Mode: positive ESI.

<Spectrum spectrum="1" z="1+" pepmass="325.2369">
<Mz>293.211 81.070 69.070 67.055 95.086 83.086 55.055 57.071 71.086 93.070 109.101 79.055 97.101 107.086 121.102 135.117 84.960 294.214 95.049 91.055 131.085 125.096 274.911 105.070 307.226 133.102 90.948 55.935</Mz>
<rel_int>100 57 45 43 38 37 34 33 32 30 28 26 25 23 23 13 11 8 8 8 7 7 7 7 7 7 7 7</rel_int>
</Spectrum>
Tentatively the lipid FA 18:3;O2 methyl ester (C19H32O4, [M+H]+). Retention 7.5 min.
Peaks:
55.055 = C4H7+
57.071 = C4H9+
67.055 = C5H7+
69.070 = C5H9+
71.086 = C5H11+
79.055 = C6H7+
81.070 = C6H9+
83.086 = C6H11+
91.055 = C7H7+
93.070 = C7H9+
95.049 = C6H7O+
95.086 = C7H11+
97.101 = C7H13+
105.070 = C8H9+
107.086 = C8H11+
109.101 = C8H13+
121.102 = C9H13+
125.096 = C8H13O+
131.085 = C10H11+
133.102 = C10H13+
135.117 = C10H15+
293.211 = C18H29O3+ (CH4O lost)
307.226 = C19H31O3+ (H2O lost)

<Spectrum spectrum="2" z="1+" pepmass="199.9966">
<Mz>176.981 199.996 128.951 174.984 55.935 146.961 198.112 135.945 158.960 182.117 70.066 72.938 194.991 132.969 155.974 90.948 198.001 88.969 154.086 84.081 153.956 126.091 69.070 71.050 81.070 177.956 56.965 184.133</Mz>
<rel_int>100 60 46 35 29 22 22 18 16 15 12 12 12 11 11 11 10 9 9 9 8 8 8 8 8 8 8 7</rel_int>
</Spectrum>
Likely inorganic or metal-containing ion. Retention 7.4 min.

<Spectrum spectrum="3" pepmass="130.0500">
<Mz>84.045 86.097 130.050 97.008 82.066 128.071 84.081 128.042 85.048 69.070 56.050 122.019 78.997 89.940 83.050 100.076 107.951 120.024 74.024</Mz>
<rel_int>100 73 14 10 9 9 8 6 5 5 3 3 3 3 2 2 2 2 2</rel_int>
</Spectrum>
Likely Pyroglutamic acid, O=C1CCC(C(=O)O)N1 or a close isomer (C5H7NO3, [M+H]+). Retention 7.4 min.
Peaks:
84.045 = C4H6NO+ (CH2O2 lost)
130.050 = precursor
Chance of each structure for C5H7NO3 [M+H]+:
Pyroglutamic acid, O=C1CCC(C(=O)O)N1: 0.41
4-hydroxy-2,3-dihydro-1H-pyrrole-2-carboxylic acid, O=C(O)C1CC(O)=CN1: 0.03
something else: 0.56

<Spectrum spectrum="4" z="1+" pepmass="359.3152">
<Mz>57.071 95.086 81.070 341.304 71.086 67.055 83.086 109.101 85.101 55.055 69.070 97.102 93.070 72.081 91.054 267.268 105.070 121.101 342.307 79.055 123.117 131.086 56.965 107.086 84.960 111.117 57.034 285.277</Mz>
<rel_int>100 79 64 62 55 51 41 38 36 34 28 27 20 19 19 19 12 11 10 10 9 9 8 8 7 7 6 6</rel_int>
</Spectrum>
Tentatively the lipid MG 18:0 (C21H42O4, [M+H]+). Retention 7.4 min.
Peaks:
55.055 = C4H7+
57.034 = C3H5O+
57.071 = C4H9+
67.055 = C5H7+
69.070 = C5H9+
71.086 = C5H11+
79.055 = C6H7+
81.070 = C6H9+
83.086 = C6H11+
85.101 = C6H13+
91.054 = C7H7+
93.070 = C7H9+
95.086 = C7H11+
97.102 = C7H13+
105.070 = C8H9+
107.086 = C8H11+
109.101 = C8H13+
111.117 = C8H15+
121.101 = C9H13+
123.117 = C9H15+
131.086 = C10H11+
267.268 = C18H35O+ (C3H8O3 lost)

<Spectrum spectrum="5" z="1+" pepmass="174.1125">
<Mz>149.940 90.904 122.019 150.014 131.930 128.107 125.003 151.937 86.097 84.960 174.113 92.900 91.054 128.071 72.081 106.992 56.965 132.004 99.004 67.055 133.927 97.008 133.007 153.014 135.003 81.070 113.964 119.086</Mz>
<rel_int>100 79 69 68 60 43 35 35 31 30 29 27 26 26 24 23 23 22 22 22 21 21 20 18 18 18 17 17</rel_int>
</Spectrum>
Ion formula probably C8H16NO3+. This spectrum alone may not be enough to confirm it. Some main peaks are unassigned, so the spectrum may be mixed. Retention 7.5 min.

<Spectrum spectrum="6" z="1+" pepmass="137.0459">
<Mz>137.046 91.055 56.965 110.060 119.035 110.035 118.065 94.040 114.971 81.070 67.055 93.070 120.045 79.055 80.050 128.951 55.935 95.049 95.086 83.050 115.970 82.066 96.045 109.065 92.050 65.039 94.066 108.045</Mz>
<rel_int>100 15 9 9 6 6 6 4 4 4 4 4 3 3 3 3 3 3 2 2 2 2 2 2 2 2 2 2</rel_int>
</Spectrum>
Likely formula C5H4N4O ([M+H]+, ion C5H5N4O+). Retention 7.5 min.

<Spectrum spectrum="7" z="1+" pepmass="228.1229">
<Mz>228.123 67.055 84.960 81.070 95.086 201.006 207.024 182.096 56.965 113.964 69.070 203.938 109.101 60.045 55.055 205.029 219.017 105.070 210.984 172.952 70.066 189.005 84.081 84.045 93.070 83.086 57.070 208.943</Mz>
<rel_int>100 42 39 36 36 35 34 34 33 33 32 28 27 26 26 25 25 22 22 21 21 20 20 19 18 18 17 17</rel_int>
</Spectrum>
Ion formula probably C11H18NO4+. Retention 7.5 min.
Peaks:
55.055 = C4H7+
57.070 = C4H9+
67.055 = C5H7+
69.070 = C5H9+
81.070 = C6H9+
83.086 = C6H11+
93.070 = C7H9+
95.086 = C7H11+
105.070 = C8H9+
109.101 = C8H13+
228.123 = precursor

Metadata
Mass spectrometer: Q Exactive Plus
Method: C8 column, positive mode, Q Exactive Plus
Run type: blank
Title: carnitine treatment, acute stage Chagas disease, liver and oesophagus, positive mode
